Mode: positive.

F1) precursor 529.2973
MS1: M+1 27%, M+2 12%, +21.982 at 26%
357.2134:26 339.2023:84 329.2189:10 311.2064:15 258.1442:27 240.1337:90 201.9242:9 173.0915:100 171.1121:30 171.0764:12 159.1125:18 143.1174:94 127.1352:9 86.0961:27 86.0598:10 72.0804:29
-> Ion C23H41N6O8+, likely [M+H]+ of C23H40N6O8; structure open. A better scan would help confirm this. (p = 0.78). It comes off at 564 s. CE 35.
Annotated peaks: 357.2134 C18H31NO6+•; 339.2023 C16H27N4O4+; 311.2064 C15H27N4O3+; 258.1442 C11H20N3O4+; 240.1337 C11H18N3O3+; 173.0915 C7H13N2O3+; 171.1121 C8H15N2O2+; 171.0764 C7H11N2O3+; 159.1125 C7H15N2O2+; 143.1174 C7H15N2O+; 86.0961 C5H12N+; 86.0598 C4H8NO+; 72.0804 C4H10N+

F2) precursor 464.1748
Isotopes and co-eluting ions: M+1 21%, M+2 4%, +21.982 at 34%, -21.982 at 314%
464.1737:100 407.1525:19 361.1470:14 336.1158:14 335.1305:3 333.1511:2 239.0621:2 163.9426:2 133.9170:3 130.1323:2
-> Ion C18H27N5NaO8+, likely [M+Na]+ of C18H27N5O8; structure open. This ion alone may not settle the call. (p = 0.71). It comes off at 565 s. CE 35.
Annotated peaks: 464.1737 C18H27N5NaO8+ precursor; 407.1525 C16H24N4NaO7+; 361.1470 C15H22N4NaO5+; 336.1158 C13H19N3NaO6+; 335.1305 C13H20N4NaO5+

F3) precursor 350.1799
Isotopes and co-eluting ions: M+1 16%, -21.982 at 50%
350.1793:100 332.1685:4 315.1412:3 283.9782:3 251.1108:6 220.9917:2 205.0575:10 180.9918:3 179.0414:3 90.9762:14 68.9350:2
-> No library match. No formula scored well. Mass differences fit H2O to 332.1685, H2O + NH3 to 315.1412. It comes off at 566 s. CE 35.

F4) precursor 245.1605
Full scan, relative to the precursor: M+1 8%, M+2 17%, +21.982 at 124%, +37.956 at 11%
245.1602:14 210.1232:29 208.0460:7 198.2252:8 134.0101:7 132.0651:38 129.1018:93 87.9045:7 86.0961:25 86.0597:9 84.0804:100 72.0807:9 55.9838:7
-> Tentative composition C10H21N4O3+. Class: Carboxylic acids and derivatives. (p = 0.83). It comes off at 567 s. CE 35.
Possible structures for C10H20N4O3 [M+H]+ (probability): NCCCCC(N)C(=O)NC(C=O)CC(N)=O (in silico) 0.07; 2,6-diamino-N-[2-oxo-2-(2-oxoethylamino)ethyl]hexanamide, NCCCCC(N)C(=O)NCC(=O)NCC=O 0.06; none of these 0.87
Annotated peaks: 245.1602 C10H21N4O3+ precursor; 210.1232 C10H16N3O2+; 132.0651 C5H10NO3+; 129.1018 C6H13N2O+; 86.0961 C5H12N+; 86.0597 C4H8NO+; 84.0804 C5H10N+; 72.0807 C4H10N+

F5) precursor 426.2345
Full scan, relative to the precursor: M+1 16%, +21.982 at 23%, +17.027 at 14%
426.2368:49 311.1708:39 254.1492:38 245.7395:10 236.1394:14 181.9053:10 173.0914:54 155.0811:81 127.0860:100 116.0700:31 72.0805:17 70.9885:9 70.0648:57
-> [M+H]+ of C19H31N5O6; probably CC(C)C(NC(=O)C1CCCN1C(=O)CN)C(=O)NCC(=O)N1CCCC1C(=O)O or a near isomer. Class: Polypeptides. (p = 0.72). It comes off at 566 s. CE 35.
Possible structures for C19H31N5O6 [M+H]+ (probability): CC(C)C(NC(=O)C1CCCN1C(=O)CN)C(=O)NCC(=O)N1CCCC1C(=O)O 0.72; none of these 0.28
Annotated peaks: 426.2368 C19H32N5O6+ precursor; 311.1708 C14H23N4O4+; 254.1492 C12H20N3O3+; 236.1394 C12H18N3O2+; 173.0914 C7H13N2O3+; 155.0811 C7H11N2O2+; 127.0860 C6H11N2O+; 116.0700 C5H10NO2+; 72.0805 C4H10N+; 70.0648 C4H8N+

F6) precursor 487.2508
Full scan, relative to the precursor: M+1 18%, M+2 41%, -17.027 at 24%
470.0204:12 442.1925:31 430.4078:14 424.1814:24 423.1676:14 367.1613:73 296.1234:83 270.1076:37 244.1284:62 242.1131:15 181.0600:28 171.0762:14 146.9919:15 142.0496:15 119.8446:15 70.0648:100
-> The ion at 244.1284 would be the monomer if this is a proton-bound dimer. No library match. No formula scored well. Mass differences fit C2H7N to 442.1925. It comes off at 565 s. CE 35.

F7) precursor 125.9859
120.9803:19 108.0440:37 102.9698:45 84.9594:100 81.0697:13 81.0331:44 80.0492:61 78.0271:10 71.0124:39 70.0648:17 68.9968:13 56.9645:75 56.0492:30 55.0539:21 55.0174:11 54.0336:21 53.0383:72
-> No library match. No formula scored well. The spectrum may be mixed. It comes off at 564 s. CE 35.

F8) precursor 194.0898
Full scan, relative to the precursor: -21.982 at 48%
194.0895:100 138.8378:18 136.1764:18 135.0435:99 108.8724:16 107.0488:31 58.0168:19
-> The ion is C7H13N3NaO2+. This ion alone may not settle the call. It comes off at 565 s. CE 35.

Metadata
Sample origin: Homo sapiens
Mass spectrometer: Obitrap ID-X Tribrid
Decomposition stage: Skeletonised
Method: HILIC, positive ESI, metabolomics
Clinical group: deceased body donor
Material: tibial bone
Time: 790 days post-mortem
Dataset: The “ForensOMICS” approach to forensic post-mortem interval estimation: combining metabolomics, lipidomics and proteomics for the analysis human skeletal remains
